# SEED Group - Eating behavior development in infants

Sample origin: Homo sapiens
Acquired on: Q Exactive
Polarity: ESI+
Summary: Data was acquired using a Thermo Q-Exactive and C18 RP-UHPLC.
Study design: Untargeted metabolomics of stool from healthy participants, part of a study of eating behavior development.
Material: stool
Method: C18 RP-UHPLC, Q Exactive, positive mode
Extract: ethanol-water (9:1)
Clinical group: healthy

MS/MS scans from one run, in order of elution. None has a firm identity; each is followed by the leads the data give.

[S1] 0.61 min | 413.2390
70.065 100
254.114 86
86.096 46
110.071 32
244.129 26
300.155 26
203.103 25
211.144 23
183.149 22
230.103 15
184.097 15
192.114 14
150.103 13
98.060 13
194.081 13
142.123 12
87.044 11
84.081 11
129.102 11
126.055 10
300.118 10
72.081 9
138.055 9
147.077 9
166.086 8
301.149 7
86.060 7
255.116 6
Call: Ion C19H33N4O6+, likely [M+H]+ of C19H32N4O6; structure open. Likely class: Polypeptides. (p = 0.78).
Peak assignments: 70.065 = C4H8N+; 72.081 = C4H10N+; 84.081 = C5H10N+; 86.060 = C4H8NO+; 86.096 = C5H12N+; 87.044 = C4H7O2+; 98.060 = C5H8NO+; 110.071 = C5H8N3+; 126.055 = C6H8NO2+; 129.102 = C6H13N2O+; 138.055 = C7H8NO2+; 142.123 = C8H16NO+; 147.077 = C5H11N2O3+; 150.103 = C8H12N3+; 166.086 = C9H12NO2+; 183.149 = C10H19N2O+; 184.097 = C9H14NO3+; 192.114 = C10H14N3O+; 194.081 = C10H12NO3+; 203.103 = C8H15N2O4+; 211.144 = C11H19N2O2+; 230.103 = C10H16NO5+; 244.129 = C10H18N3O4+; 254.114 = C11H16N3O4+; 300.118 = C12H18N3O6+; 300.155 = C13H22N3O5+; 301.149 = C12H21N4O5+
Possible structures for C19H32N4O6 [M+H]+ (probability): CCC(C)C(N)C(=O)N1CCCC1C(=O)N1CCCC1C(=O)NC(CO)C(=O)O (in silico): 5%; CCC(C)C(N)C(=O)N1CCCC1C(=O)NC(CO)C(=O)N1CCCC1C(=O)O (in silico): 4%; CC(C)CC(N)C(=O)N1CCCC1C(=O)N1CCCC1C(=O)NC(CO)C(=O)O (in silico): 3%; none of these: 88%

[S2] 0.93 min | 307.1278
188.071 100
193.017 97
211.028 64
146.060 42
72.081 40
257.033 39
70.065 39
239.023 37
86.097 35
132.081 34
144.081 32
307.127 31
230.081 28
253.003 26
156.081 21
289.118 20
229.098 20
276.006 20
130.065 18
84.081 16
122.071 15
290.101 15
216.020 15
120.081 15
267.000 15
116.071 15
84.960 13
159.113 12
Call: Tentative composition C15H19N2O5+. (p = 0.59).
Peak assignments: 70.065 = C4H8N+; 72.081 = C4H10N+; 84.081 = C5H10N+; 86.097 = C5H12N+; 116.071 = C5H10NO2+; 120.081 = C8H10N+; 130.065 = C9H8N+; 132.081 = C9H10N+; 144.081 = C10H10N+; 146.060 = C9H8NO+; 156.081 = C11H10N+; 159.113 = C7H15N2O2+; 188.071 = C11H10NO2+; 229.098 = C13H13N2O2+; 230.081 = C13H12NO3+; 289.118 = C15H17N2O4+; 307.127 = precursor

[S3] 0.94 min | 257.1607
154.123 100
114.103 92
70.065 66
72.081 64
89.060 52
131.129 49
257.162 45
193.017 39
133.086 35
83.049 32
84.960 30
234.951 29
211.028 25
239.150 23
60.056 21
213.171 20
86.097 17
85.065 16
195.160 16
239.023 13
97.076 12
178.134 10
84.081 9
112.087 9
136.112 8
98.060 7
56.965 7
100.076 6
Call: Tentative composition C11H21N4O3+. (p = 0.77).
Peak assignments: 70.065 = C4H8N+; 72.081 = C4H10N+; 83.049 = C5H7O+; 84.081 = C5H10N+; 85.065 = C5H9O+; 86.097 = C5H12N+; 97.076 = C5H9N2+; 98.060 = C5H8NO+; 100.076 = C5H10NO+; 112.087 = C5H10N3+; 114.103 = C5H12N3+; 131.129 = C5H15N4+; 136.112 = C9H14N+; 154.123 = C9H16NO+; 178.134 = C10H16N3+; 195.160 = C10H19N4+; 213.171 = C10H21N4O+; 239.150 = C11H19N4O2+; 257.162 = precursor

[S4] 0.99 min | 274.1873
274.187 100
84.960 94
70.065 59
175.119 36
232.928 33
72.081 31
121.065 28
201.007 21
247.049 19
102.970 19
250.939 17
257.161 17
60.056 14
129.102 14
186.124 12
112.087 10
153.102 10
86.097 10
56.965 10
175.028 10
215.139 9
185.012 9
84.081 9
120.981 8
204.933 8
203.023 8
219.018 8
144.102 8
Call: Ion C11H24N5O3+, likely [M+H]+ of C11H23N5O3; structure open. Likely class: Carboxylic acids and derivatives. (p = 0.98).
Peak assignments: 70.065 = C4H8N+; 72.081 = C4H10N+; 84.081 = C5H10N+; 86.097 = C5H12N+; 112.087 = C5H10N3+; 121.065 = C8H9O+; 129.102 = C6H13N2O+; 144.102 = C7H14NO2+; 153.102 = C8H13N2O+; 175.119 = C6H15N4O2+; 186.124 = C8H16N3O2+; 215.139 = C10H19N2O3+; 257.161 = C11H21N4O3+; 274.187 = precursor

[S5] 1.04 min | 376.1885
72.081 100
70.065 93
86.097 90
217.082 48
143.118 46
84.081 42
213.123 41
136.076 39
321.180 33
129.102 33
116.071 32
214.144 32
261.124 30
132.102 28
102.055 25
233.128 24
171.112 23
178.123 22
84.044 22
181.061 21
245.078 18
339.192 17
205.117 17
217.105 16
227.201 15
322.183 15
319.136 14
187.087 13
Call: Small ions: 143.118 C7H15N2O+, 136.076 C8H10NO+, 132.102 C6H14NO2+, 129.102 C6H13N2O+, 116.071 C5H10NO2+, 102.055 C4H8NO2+, 86.097 C5H12N+, 84.081 C5H10N+, 84.044 C4H6NO+, 72.081 C4H10N+, 70.065 C4H8N+. Commonly read as 136.076 (tyrosine immonium), 86.097 (leucine or isoleucine immonium), 84.081 (lysine or pipecolate immonium), though other structures fit. Formula candidates: C16H30N3O5S+, score 0.08.

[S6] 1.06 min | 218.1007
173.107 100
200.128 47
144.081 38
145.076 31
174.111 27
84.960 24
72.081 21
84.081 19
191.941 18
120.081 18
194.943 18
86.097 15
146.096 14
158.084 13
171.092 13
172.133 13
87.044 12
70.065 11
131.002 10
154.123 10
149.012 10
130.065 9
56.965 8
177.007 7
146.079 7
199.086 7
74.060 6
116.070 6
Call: Small ions: 146.096 C10H12N+, 144.081 C10H10N+, 130.065 C9H8N+, 120.081 C8H10N+, 116.070 C5H10NO2+, 87.044 C4H7O2+, 86.097 C5H12N+, 84.081 C5H10N+, 74.060 C3H8NO+, 72.081 C4H10N+, 70.065 C4H8N+. Commonly read as 120.081 (phenylalanine immonium), 86.097 (leucine or isoleucine immonium), 84.081 (lysine or pipecolate immonium), though other structures fit.

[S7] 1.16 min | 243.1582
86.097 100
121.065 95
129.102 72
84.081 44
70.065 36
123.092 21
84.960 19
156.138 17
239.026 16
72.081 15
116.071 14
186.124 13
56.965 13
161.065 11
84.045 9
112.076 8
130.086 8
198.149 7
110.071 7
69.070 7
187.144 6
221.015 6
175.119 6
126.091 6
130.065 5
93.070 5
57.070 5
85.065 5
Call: Small ions: 123.092 C7H11N2+, 110.071 C5H8N3+, 93.070 C7H9+, 86.097 C5H12N+, 84.081 C5H10N+, 72.081 C4H10N+, 70.065 C4H8N+, 69.070 C5H9+, 57.070 C4H9+. Commonly read as 86.097 (leucine or isoleucine immonium), 84.081 (lysine or pipecolate immonium), 70.065 (proline immonium), though other structures fit.

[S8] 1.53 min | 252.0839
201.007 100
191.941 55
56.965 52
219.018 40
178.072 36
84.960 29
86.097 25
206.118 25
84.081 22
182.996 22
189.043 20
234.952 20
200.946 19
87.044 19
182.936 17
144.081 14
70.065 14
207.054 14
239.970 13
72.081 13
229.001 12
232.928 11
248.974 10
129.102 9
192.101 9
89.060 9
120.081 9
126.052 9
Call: Small ions: 120.081 C8H10N+, 89.060 C4H9O2+, 87.044 C4H7O2+, 86.097 C5H12N+, 84.081 C5H10N+, 72.081 C4H10N+, 70.065 C4H8N+. Commonly read as 86.097 (leucine or isoleucine immonium), 84.081 (lysine or pipecolate immonium), though other structures fit.

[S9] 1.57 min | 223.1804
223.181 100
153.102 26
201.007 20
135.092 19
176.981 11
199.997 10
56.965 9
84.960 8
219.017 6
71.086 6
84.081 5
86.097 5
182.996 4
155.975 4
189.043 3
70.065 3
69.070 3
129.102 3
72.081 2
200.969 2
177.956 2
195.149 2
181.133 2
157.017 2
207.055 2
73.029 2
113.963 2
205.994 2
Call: Tentative composition C13H23N2O+.

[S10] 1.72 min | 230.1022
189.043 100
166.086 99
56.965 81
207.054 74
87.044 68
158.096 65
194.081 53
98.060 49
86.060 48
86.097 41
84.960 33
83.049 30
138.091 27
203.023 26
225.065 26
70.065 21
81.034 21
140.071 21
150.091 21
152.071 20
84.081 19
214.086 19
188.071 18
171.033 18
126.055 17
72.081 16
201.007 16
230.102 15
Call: Tentative composition C10H16NO5+. (p = 0.59).
Peak assignments: 70.065 = C4H8N+; 72.081 = C4H10N+; 81.034 = C5H5O+; 83.049 = C5H7O+; 84.081 = C5H10N+; 86.060 = C4H8NO+; 86.097 = C5H12N+; 87.044 = C4H7O2+; 98.060 = C5H8NO+; 126.055 = C6H8NO2+; 138.091 = C8H12NO+; 140.071 = C7H10NO2+; 150.091 = C9H12NO+; 152.071 = C8H10NO2+; 166.086 = C9H12NO2+; 194.081 = C10H12NO3+; 230.102 = precursor

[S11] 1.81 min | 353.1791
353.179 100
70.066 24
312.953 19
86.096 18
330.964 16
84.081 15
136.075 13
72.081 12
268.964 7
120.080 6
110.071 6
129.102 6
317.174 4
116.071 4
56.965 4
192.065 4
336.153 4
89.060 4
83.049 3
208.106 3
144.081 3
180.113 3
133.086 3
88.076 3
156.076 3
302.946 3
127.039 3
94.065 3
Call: Mass differences fit NH3 to 336.153. Small ions: 156.076 C6H10N3O2+, 144.081 C10H10N+, 129.102 C6H13N2O+, 127.039 C6H7O3+, 120.080 C8H10N+, 116.071 C5H10NO2+, 110.071 C5H8N3+, 94.065 C6H8N+, 89.060 C4H9O2+, 88.076 C4H10NO+, 86.096 C5H12N+, 84.081 C5H10N+, 83.049 C5H7O+, 72.081 C4H10N+, 70.066 C4H8N+. Commonly read as 120.080 (phenylalanine immonium), 110.071 (histidine immonium), 86.096 (leucine or isoleucine immonium), though other structures fit.

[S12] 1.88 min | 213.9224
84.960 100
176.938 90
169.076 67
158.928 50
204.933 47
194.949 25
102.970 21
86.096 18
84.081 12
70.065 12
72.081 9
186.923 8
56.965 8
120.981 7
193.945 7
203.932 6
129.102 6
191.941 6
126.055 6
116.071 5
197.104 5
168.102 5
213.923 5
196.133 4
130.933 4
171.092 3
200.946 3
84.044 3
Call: No confident match or formula.

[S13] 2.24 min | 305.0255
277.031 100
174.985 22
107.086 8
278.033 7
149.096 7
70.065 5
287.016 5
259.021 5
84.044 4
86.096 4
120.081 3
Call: Mass differences fit CO to 277.031. Formula candidates: C10H13N2O5S2+, score 0.71. The first would be C10H12N2O5S2 as [M+H]+. Assuming C10H13N2O5S2+: fragment formulas: 287.016 C10H11N2O4S2+, 277.031 C9H13N2O4S2+, 259.021 C9H11N2O3S2+, 149.096 C10H13O+, 107.086 C8H11+, 84.044 C4H6NO+, 70.065 C4H8N+.

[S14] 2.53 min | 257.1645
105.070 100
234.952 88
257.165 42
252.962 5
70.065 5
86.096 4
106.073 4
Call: Tentative composition C16H21N2O+. (p = 0.70).
Peak assignments: 70.065 = C4H8N+; 86.096 = C5H12N+; 105.070 = C8H9+; 257.165 = precursor

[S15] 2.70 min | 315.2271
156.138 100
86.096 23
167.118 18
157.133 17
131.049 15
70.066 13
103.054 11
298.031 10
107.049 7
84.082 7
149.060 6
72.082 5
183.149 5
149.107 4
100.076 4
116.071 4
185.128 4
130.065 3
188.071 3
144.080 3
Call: Ion C16H31N2O4+, likely [M+H]+ of C16H30N2O4; structure open. Likely class: Carboxylic acids and derivatives. A better scan would help confirm this. (p = 0.87).
Peak assignments: 86.096 = C5H12N+; 103.054 = C8H7+; 107.049 = C7H7O+; 131.049 = C9H7O+; 149.060 = C9H9O2+; 149.107 = C9H13N2+; 156.138 = C9H18NO+; 157.133 = C8H17N2O+; 167.118 = C9H15N2O+; 183.149 = C10H19N2O+

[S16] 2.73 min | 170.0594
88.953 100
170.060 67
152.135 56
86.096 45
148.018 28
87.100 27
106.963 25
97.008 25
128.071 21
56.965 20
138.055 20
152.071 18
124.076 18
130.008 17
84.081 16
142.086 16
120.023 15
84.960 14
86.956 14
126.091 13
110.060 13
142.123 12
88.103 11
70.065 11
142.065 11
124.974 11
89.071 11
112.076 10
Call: Tentative composition C11H8NO+. This spectrum alone may not be enough to confirm it. Some main peaks are unassigned, so the spectrum may be mixed.

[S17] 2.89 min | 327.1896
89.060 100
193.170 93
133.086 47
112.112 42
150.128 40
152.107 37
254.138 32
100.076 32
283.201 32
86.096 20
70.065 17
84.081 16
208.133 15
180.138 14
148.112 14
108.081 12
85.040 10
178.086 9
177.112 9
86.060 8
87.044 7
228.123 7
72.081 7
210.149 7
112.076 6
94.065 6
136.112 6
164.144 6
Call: Mass differences fit CO2 to 283.201. Small ions: 164.144 C11H18N+, 152.107 C9H14NO+, 150.128 C10H16N+, 148.112 C10H14N+, 136.112 C9H14N+, 112.112 C7H14N+, 112.076 C6H10NO+, 108.081 C7H10N+, 100.076 C5H10NO+, 94.065 C6H8N+, 89.060 C4H9O2+, 87.044 C4H7O2+, 86.096 C5H12N+, 86.060 C4H8NO+, 85.040 C3H5N2O+, 84.081 C5H10N+, 72.081 C4H10N+, 70.065 C4H8N+. Commonly read as 89.060 (polyethylene glycol unit), 86.096 (leucine or isoleucine immonium), 84.081 (lysine or pipecolate immonium), though other structures fit. Formula candidates: C16H27N2O5+, score 0.17.

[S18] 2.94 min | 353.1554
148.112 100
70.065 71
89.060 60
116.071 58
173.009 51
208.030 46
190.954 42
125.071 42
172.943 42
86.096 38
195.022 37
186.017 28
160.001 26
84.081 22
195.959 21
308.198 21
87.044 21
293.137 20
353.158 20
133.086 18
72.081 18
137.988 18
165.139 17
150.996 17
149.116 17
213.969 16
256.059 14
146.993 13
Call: Small ions: 148.112 C10H14N+, 125.071 C6H9N2O+, 116.071 C5H10NO2+, 89.060 C4H9O2+, 87.044 C4H7O2+, 86.096 C5H12N+, 84.081 C5H10N+, 72.081 C4H10N+, 70.065 C4H8N+. Commonly read as 89.060 (polyethylene glycol unit), 86.096 (leucine or isoleucine immonium), 84.081 (lysine or pipecolate immonium), though other structures fit.

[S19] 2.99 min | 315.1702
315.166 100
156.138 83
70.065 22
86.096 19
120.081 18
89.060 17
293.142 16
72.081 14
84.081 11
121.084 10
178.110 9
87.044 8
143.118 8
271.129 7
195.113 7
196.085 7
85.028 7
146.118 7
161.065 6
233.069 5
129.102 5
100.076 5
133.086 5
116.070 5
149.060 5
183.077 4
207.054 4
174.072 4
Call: Formula candidates: C18H23N2O3+, score 0.61. The first would be C18H22N2O3 as [M+H]+. Assuming C18H23N2O3+: peaks explained: 195.113 C10H15N2O2+, 183.077 C8H11N2O3+, 156.138 C9H18NO+, 149.060 C9H9O2+, 146.118 C7H16NO2+, 143.118 C7H15N2O+, 129.102 C6H13N2O+, 120.081 C8H10N+, 116.070 C5H10NO2+, 100.076 C5H10NO+, 87.044 C4H7O2+, 86.096 C5H12N+, 85.028 C4H5O2+, 84.081 C5H10N+, 72.081 C4H10N+, 70.065 C4H8N+.
